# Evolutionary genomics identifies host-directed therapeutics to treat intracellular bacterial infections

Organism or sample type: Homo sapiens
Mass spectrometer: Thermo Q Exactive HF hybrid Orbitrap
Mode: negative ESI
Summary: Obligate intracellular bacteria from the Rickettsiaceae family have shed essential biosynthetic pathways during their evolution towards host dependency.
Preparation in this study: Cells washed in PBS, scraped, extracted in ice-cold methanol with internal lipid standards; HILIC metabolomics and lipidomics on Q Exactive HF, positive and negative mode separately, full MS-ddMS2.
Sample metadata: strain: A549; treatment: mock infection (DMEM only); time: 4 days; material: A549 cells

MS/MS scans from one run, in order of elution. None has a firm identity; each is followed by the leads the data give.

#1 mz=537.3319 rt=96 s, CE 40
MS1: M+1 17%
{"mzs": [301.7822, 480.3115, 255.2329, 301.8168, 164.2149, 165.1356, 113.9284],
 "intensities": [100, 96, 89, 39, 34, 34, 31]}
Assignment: Best ion formula, uncertain: C25H50N2O8P-. This scan alone may not settle the call. Much of the strong signal is not assigned to this ion.

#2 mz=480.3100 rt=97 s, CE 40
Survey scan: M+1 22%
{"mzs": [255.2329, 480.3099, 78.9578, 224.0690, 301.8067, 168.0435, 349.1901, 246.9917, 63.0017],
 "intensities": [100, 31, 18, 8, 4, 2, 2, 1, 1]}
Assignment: C23H47NO7P-; most likely C23H48NO7P as [M-H]-. No structure assigned. Class: Glycerophospholipids. (p = 0.98).
Peak assignments: 480.3099 C23H47NO7P- (precursor) | 255.2329 C16H31O2- | 224.0690 C7H15NO5P-
Possible structures for C23H48NO7P [M-H]- (probability): CCCCCCCCCCCCCCCC(=O)OCC(O)COP(=O)(O)OCCN(C)C: 0.30 | something else: 0.70

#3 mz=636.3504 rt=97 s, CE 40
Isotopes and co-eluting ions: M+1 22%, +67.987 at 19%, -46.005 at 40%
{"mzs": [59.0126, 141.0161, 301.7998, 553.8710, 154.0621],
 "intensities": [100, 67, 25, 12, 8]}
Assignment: Best ion formula, uncertain: C30H55NO11P-. This ion alone may not settle the call. Much of the strong signal is not assigned to this ion.

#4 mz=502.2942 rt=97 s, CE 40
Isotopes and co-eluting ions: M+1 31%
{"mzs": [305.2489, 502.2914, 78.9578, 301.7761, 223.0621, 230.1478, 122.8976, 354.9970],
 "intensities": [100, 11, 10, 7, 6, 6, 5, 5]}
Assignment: C25H45NO7P-; most likely C25H46NO7P as [M-H]-. No structure assigned. Class: Glycerophospholipids. (p = 0.84).
Peak assignments: 502.2914 C25H45NO7P- (precursor) | 305.2489 C20H33O2- (C5H12NO5P lost)

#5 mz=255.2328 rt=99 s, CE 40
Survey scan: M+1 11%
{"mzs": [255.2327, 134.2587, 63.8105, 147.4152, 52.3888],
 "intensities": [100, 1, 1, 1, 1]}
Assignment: Best ion formula, uncertain: C16H31O2-. This scan alone may not settle the call.

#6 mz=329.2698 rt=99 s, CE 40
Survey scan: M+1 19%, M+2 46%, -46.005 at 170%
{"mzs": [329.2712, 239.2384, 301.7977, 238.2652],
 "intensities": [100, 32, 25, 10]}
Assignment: Best ion formula, uncertain: C19H37O4-. This scan alone may not settle the call.

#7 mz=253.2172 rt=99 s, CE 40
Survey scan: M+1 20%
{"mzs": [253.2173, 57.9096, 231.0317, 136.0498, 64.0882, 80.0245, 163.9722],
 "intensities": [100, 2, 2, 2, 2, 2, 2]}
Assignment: Best ion formula, uncertain: C16H29O2-. This scan alone may not settle the call.

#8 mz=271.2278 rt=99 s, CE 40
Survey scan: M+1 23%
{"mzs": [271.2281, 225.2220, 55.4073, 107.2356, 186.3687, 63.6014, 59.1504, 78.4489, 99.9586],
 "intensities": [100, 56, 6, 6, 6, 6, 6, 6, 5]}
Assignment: Ion formula C16H31O3-; adduct and structure open. Class: Fatty Acyls. This scan alone may not settle the call. (p = 0.96).
Peak assignments: 271.2281 C16H31O3- (precursor) | 225.2220 C15H29O- (CH2O2 lost)

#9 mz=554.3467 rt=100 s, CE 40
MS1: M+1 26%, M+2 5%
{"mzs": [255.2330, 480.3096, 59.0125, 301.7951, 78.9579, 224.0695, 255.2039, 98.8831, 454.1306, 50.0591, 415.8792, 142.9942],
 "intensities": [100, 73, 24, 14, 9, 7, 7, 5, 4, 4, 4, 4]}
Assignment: A weak lead: LPC 16:0, C24H50NO7P, [M+CH3COO]-. This scan alone may not settle the call. (p = 0.69).
Peak assignments: 480.3096 C23H47NO7P- (C3H6O2 lost) | 255.2330 C16H31O2- | 224.0695 C7H15NO5P-

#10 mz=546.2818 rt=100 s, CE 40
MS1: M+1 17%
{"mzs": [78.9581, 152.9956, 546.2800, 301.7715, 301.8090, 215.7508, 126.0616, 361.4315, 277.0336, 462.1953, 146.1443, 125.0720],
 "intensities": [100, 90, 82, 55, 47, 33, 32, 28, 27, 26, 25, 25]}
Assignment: Best ion formula, uncertain: C24H46NNaO9P-. This ion alone may not settle the call.

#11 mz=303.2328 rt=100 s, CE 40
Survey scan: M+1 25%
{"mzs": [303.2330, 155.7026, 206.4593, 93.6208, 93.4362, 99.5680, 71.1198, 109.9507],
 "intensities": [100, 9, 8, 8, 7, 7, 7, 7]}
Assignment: Best ion formula, uncertain: C20H31O2-. This scan alone may not settle the call.

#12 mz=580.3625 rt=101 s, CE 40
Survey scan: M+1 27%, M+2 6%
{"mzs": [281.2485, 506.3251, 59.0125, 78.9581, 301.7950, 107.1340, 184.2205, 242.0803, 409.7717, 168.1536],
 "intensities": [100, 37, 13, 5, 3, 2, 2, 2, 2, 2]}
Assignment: A weak lead: LPC 18:1, C26H52NO7P, [M+CH3COO]-. (p = 0.57).
Peak assignments: 506.3251 C25H49NO7P- (C3H6O2 lost) | 281.2485 C18H33O2- | 78.9581 O3P-

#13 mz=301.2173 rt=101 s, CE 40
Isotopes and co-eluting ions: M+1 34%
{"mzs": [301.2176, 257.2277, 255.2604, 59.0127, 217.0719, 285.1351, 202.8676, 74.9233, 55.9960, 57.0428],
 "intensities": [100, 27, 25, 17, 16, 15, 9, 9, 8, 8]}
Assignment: Best ion formula, uncertain: C20H29O2-. This scan alone may not settle the call.

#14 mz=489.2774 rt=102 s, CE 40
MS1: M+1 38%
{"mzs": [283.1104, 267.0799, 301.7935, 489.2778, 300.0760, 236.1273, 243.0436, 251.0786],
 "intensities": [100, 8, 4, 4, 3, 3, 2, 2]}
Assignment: C28H42O5P-; most likely C28H43O5P as [M-H]-. No structure assigned. This scan alone may not settle the call. (p = 0.72).
Peak assignments: 489.2778 C28H42O5P- (precursor) | 283.1104 C14H20O4P- | 267.0799 C13H16O4P-

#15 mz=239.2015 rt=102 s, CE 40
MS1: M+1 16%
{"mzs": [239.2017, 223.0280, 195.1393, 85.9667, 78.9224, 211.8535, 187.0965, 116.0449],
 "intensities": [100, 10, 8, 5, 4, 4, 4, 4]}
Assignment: Best ion formula, uncertain: C15H27O2-. This scan alone may not settle the call.

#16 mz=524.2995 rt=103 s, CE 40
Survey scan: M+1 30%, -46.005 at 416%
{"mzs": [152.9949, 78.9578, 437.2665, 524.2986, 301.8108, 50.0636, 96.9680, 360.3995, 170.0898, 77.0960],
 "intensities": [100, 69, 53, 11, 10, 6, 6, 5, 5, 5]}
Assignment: Best ion formula, uncertain: C24H47NO9P-. Class: Glycerophospholipids. This scan alone may not settle the call. (p = 0.88).
Peak assignments: 524.2986 C24H47NO9P- (precursor) | 437.2665 C21H42O7P- (C3H5NO2 lost) | 152.9949 C3H6O5P-

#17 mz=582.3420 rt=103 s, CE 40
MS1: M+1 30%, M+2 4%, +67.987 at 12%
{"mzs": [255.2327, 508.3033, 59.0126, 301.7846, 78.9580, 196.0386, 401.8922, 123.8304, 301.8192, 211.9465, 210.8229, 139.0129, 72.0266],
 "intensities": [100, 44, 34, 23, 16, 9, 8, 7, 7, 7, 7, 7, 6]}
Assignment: Likely the lipid PC 18:0 (C26H52NO8P, [M+HCOO]-). (p = 0.79).
Peak assignments: 508.3033 C24H47NO8P- (C3H6O2 lost) | 255.2327 C16H31O2- | 196.0386 C5H11NO5P- | 78.9580 O3P-

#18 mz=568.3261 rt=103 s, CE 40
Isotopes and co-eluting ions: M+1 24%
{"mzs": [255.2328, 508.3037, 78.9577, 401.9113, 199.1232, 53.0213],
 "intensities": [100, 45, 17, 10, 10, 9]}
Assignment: C26H51NO10P-; most likely C25H50NO8P as [M+HCOO]-. No structure assigned. Class: Glycerophospholipids. (p = 0.97).
Peak assignments: 508.3037 C24H47NO8P- (C2H4O2 lost) | 255.2328 C16H31O2-
Possible structures (probability): CCCCCCCCCCCCCCCC(=O)OCC(COP(=O)(O)OCC[N+](C)(C)C)OC=O as [M+HCOO]-: 0.13 | CCCCCCCCCCCCCCCC(=O)OCC(COP(=O)([O-])OCC[N+](C)(C)C)C(=O)O as [M+HCOO]-: 0.04 | something else: 0.83

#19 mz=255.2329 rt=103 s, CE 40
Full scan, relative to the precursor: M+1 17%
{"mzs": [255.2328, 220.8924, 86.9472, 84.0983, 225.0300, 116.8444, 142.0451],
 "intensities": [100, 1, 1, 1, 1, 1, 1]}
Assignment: Best ion formula, uncertain: C16H31O2-. This scan alone may not settle the call.

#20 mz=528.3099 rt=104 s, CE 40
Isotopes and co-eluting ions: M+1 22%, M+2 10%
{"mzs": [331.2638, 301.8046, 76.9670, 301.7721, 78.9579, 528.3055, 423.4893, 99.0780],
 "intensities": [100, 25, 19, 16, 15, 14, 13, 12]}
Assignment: A weak lead: LPE 22:4, C27H48NO7P, [M-H]-. (p = 0.59).
Peak assignments: 528.3055 C27H47NO7P- (precursor) | 331.2638 C22H35O2- (C5H12NO5P lost)

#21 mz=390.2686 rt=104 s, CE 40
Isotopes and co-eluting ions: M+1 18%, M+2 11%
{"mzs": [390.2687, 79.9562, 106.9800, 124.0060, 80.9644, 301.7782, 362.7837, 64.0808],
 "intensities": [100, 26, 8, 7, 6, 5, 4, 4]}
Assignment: Best ion formula, uncertain: C20H40NO4S-. This scan alone may not settle the call.

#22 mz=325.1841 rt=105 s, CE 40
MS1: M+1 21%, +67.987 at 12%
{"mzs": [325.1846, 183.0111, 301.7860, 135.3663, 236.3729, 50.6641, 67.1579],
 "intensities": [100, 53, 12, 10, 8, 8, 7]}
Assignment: C18H29O3S-; most likely C18H30O3S as [M-H]-. No structure assigned. This scan alone may not settle the call. (p = 0.76).
Peak assignments: 325.1846 C18H29O3S- (precursor) | 183.0111 C8H7O3S- (C10H22 lost)
Possible structures for C18H30O3S [M-H]- (probability): Dodecylbenzenesulfonic acid, CCCCCCCCCCCCc1ccc(S(=O)(=O)O)cc1: 0.21 | 4-dodecan-3-ylbenzenesulfonic acid, CCCCCCCCCC(CC)c1ccc(S(=O)(=O)O)cc1: 0.09 | 2-dodecylbenzenesulfonic acid, CCCCCCCCCCCCc1ccccc1S(=O)(=O)O: 0.08 | something else: 0.62

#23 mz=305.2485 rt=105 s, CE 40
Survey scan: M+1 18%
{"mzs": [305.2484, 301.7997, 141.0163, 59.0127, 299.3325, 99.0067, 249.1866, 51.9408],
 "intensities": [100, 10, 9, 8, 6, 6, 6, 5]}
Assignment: Best ion formula, uncertain: C20H33O2-. This scan alone may not settle the call.

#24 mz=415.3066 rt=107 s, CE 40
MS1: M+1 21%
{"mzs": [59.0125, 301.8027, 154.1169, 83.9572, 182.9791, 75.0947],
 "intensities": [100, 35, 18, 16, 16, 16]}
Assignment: Best ion formula, uncertain: C23H43O6-. This scan alone may not settle the call. Much of the strong signal is not assigned to this ion.

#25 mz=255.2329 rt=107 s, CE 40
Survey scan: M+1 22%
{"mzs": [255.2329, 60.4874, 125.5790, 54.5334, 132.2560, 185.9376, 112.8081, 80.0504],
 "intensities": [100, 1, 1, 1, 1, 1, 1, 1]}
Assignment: Best ion formula, uncertain: C16H31O2-. This scan alone may not settle the call.

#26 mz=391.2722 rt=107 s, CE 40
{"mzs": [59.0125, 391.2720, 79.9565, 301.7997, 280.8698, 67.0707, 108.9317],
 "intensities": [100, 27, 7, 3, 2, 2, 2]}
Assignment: Ion formula C20H40NO4S-; adduct and structure open. The selected precursor is its M+1 isotope peak. The spectrum may be mixed.

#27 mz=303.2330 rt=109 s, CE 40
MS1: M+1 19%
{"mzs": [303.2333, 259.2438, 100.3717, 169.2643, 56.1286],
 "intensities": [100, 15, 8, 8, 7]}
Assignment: Ion formula C20H31O2-; adduct and structure open. This scan alone may not settle the call.

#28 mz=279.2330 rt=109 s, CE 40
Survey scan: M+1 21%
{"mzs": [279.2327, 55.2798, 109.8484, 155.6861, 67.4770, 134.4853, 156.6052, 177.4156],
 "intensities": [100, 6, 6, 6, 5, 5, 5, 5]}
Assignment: Best ion formula, uncertain: C18H31O2-. This scan alone may not settle the call.

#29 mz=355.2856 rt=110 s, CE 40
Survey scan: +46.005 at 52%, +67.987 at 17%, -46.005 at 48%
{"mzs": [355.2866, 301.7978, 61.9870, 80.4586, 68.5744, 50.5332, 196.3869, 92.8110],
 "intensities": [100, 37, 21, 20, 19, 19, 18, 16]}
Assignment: Best ion formula, uncertain: C21H39O4-. This scan alone may not settle the call. Much of the strong signal is not assigned to this ion.
